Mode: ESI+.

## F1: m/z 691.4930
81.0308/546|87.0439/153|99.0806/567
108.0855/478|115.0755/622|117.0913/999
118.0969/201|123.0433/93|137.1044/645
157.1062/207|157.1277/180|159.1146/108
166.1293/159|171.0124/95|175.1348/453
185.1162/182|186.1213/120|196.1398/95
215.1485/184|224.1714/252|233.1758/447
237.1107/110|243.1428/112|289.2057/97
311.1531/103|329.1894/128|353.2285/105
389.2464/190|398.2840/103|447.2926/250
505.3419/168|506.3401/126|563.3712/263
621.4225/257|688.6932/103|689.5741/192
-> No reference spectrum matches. Formula: undetermined. Small ions: 117.0913 C6H13O2+, 115.0755 C6H11O2+, 99.0806 C6H11O+, 87.0439 C4H7O2+. RT = 9.1 min

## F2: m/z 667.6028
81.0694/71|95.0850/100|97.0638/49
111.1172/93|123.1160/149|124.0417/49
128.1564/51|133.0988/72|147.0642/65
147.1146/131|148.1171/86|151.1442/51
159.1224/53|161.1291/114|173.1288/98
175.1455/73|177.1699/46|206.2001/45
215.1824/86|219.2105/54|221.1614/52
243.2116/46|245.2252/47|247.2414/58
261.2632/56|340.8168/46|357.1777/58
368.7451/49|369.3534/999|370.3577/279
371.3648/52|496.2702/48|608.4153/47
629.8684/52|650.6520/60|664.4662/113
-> Best ion formula, uncertain: C45H79O3+. RT = 9.2 min

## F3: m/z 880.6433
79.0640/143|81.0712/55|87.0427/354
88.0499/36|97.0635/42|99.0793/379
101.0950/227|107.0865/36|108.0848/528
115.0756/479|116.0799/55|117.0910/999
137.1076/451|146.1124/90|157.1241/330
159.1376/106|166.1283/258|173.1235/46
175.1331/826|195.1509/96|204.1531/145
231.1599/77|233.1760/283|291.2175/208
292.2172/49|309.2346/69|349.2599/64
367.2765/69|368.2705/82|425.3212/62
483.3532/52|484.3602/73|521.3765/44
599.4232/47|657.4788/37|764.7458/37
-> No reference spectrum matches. Formula: undetermined. Small ions: 137.1076 C8H13N2+, 115.0756 C6H11O2+. RT = 9.3 min

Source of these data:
Sample origin: Homo sapiens
MS platform: maXis
Clinical group: vaginal birth
Extract: 90% EtOH
Material: stool
Treatment: antibiotic use within <1 week
Project: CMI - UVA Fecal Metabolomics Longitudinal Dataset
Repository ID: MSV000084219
